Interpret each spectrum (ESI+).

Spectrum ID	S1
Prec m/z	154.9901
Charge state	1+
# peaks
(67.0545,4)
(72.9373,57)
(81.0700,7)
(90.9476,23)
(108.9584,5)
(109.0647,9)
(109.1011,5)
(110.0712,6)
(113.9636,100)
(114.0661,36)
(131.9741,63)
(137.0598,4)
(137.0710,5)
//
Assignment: Probably not a sample metabolite as such: iron adduct ion, FeC4H7N2O+. Eluted at 4.9 min.

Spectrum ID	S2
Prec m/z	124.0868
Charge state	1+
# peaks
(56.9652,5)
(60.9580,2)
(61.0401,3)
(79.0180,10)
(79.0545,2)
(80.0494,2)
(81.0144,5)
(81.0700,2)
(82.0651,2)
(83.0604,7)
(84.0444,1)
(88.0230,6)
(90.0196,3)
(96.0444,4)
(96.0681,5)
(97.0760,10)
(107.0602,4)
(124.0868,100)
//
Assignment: Composition C6H10N3+; not identified further. Eluted at 4.9 min.

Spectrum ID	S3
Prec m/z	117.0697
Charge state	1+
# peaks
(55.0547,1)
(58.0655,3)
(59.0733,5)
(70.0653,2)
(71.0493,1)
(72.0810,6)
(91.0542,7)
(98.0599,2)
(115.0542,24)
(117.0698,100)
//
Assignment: Composition C9H9+; not identified further. Eluted at 4.9 min.

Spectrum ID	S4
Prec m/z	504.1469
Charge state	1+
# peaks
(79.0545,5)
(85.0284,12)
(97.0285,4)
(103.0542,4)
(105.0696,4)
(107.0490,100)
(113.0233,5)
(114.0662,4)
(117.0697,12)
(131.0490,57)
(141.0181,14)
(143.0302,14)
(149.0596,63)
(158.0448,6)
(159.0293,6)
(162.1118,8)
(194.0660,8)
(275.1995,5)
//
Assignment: By mass alone: 117.0697 C9H9+, 113.0233 C5H5O3+, 107.0490 C7H7O+, 85.0284 C4H5O2+, 79.0545 C6H7+. Candidate ion formulas, none certain: C19H26N3O13+, score 0.18. Eluted at 4.9 min.

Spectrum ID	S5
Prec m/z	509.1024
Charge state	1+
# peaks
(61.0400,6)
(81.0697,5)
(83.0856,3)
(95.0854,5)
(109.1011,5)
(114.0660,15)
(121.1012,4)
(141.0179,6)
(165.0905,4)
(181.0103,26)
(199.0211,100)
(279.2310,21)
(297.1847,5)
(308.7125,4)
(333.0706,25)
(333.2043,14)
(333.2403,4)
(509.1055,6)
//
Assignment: Mass differences fit C6H8O6 to 333.0706. By mass alone: 114.0660 C4H8N3O+, 95.0854 C7H11+, 81.0697 C6H9+. Eluted at 4.9 min.

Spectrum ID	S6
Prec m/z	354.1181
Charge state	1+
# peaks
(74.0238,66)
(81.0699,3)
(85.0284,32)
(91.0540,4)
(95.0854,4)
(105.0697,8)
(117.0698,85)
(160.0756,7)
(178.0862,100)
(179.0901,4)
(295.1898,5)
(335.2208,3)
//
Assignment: Ion formula probably C16H20NO8+. Eluted at 4.9 min.
Fragment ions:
178.0862 C10H12NO2+ (C6H8O6 lost)
160.0756 C10H10NO+ (C6H10O7 lost)
117.0698 C9H9+
105.0697 C8H9+
85.0284 C4H5O2+
74.0238 C2H4NO2+

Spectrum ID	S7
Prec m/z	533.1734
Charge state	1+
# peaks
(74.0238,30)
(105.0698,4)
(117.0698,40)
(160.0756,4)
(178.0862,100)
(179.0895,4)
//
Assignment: By mass alone: 117.0698 C9H9+, 74.0238 C2H4NO2+. Candidate ion formulas, none certain: C20H29N4O13+, score 0.09; C29H29N2O6S+, score 0.08. Eluted at 4.9 min.

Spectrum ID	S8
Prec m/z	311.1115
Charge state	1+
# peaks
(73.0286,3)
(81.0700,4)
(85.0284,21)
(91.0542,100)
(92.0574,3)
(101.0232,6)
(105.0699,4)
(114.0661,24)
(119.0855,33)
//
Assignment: Ion C15H19O7+, likely [M+H]+ of C15H18O7; structure open. Eluted at 4.9 min.
Fragment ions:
119.0855 C9H11+ (C6H8O7 lost)
101.0232 C4H5O3+
91.0542 C7H7+
85.0284 C4H5O2+

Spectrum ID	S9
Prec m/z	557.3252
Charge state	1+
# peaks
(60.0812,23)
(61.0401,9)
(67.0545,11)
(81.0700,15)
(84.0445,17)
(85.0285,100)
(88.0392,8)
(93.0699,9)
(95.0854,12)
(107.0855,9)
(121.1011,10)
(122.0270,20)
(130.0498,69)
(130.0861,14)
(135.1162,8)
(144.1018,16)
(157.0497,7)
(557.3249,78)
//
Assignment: By mass alone: 157.0497 C7H9O4+, 135.1162 C10H15+, 130.0861 C6H12NO2+, 130.0498 C5H8NO3+, 121.1011 C9H13+, 107.0855 C8H11+, 95.0854 C7H11+, 93.0699 C7H9+, 88.0392 C3H6NO2+, 85.0285 C4H5O2+, 84.0445 C4H6NO+, 81.0700 C6H9+, 67.0545 C5H7+, 60.0812 C3H10N+. Possible markers: 85.0285 (the acylcarnitine marker), 84.0445 (glutamate or glutamine fragment). Candidate ion formulas, none certain: C28H49N2O7S+, score 0.14. Eluted at 4.9 min.

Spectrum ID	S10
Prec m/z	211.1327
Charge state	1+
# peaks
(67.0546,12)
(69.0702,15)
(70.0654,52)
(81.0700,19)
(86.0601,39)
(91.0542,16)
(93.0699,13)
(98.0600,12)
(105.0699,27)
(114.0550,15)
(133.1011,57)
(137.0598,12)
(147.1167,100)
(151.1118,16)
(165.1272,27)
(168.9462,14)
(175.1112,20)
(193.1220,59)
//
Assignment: Mass differences fit H2O to 193.1220, 2 H2O to 175.1112, CH2O2 to 165.1272, CH2O2 + H2O to 147.1167. By mass alone: 151.1118 C10H15O+, 147.1167 C11H15+, 133.1011 C10H13+, 105.0699 C8H9+, 93.0699 C7H9+, 91.0542 C7H7+, 81.0700 C6H9+, 69.0702 C5H9+, 67.0546 C5H7+. Possible markers: 91.0542 (benzyl or tropylium). Eluted at 4.9 min.

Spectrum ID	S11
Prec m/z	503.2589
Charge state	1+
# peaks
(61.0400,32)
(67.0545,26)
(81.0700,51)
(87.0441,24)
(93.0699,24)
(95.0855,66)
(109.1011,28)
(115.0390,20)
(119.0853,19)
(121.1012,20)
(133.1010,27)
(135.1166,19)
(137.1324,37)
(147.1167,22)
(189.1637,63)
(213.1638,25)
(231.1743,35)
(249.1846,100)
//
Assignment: Candidate ion formulas, none certain: C23H39N2O10+, score 0.63. Under C23H39N2O10+: main product ions: 249.1846 C16H25O2+, 231.1743 C16H23O+, 213.1638 C16H21+, 189.1637 C14H21+, 147.1167 C11H15+, 137.1324 C10H17+, 135.1166 C10H15+, 133.1010 C10H13+, 121.1012 C9H13+, 119.0853 C9H11+, 115.0390 C5H7O3+, 109.1011 C8H13+, 95.0855 C7H11+, 93.0699 C7H9+, 87.0441 C4H7O2+, 81.0700 C6H9+, 67.0545 C5H7+. Eluted at 4.9 min.

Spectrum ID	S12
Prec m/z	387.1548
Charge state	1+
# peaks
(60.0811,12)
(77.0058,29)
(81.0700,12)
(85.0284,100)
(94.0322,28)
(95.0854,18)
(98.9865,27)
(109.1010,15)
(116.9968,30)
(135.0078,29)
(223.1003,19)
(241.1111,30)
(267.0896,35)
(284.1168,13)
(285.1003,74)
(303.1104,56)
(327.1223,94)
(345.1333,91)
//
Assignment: By mass alone: 109.1010 C8H13+, 95.0854 C7H11+, 85.0284 C4H5O2+, 81.0700 C6H9+, 60.0811 C3H10N+. Possible markers: 85.0284 (the acylcarnitine marker). Eluted at 4.9 min.

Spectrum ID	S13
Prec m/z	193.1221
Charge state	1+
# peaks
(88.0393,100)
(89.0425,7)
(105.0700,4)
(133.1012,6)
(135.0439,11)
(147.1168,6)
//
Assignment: Composition C12H17O2+; not identified further. Some main peaks are unassigned, so the spectrum may be mixed. Eluted at 4.9 min.

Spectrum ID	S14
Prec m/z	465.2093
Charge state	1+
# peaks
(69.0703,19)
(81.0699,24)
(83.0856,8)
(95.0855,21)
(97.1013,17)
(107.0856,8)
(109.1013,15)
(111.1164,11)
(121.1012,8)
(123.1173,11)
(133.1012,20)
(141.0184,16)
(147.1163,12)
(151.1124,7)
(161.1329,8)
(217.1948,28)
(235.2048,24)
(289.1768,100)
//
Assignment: Ion C22H34NaO9+, likely [M+Na]+ of C22H34O9; structure open. This ion alone may not settle the call. Eluted at 4.9 min.
Fragment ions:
289.1768 C16H26NaO3+ (C6H8O6 lost)
235.2048 C16H27O+
217.1948 C16H25+
161.1329 C12H17+
151.1124 C10H15O+
147.1163 C11H15+
141.0184 C6H5O4+
133.1012 C10H13+
123.1173 C9H15+
121.1012 C9H13+
111.1164 C8H15+
109.1013 C8H13+
107.0856 C8H11+
97.1013 C7H13+
95.0855 C7H11+
83.0856 C6H11+
81.0699 C6H9+
69.0703 C5H9+

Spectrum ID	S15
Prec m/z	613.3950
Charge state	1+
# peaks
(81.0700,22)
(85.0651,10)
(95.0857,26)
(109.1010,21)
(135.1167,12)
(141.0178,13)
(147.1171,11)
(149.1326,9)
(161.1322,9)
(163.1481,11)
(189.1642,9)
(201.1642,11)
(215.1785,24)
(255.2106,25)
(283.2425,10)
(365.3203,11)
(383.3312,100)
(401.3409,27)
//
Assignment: Ion C33H57O10+, likely [M+H]+ of C33H56O10; structure open. Class: Steroids and steroid derivatives. Eluted at 5.0 min.
Fragment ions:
401.3409 C27H45O2+
383.3312 C27H43O+
283.2425 C21H31+
255.2106 C19H27+
215.1785 C16H23+
201.1642 C15H21+
189.1642 C14H21+
163.1481 C12H19+
161.1322 C12H17+
149.1326 C11H17+
147.1171 C11H15+
141.0178 C6H5O4+
135.1167 C10H15+
109.1010 C8H13+
95.0857 C7H11+
85.0651 C5H9O+
81.0700 C6H9+

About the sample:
Species: Homo sapiens
MS platform: Q Exactive
Material: urine
Method: C18 RP-UHPLC, positive mode, Q Exactive
Study: IIN - Seed Urine Data
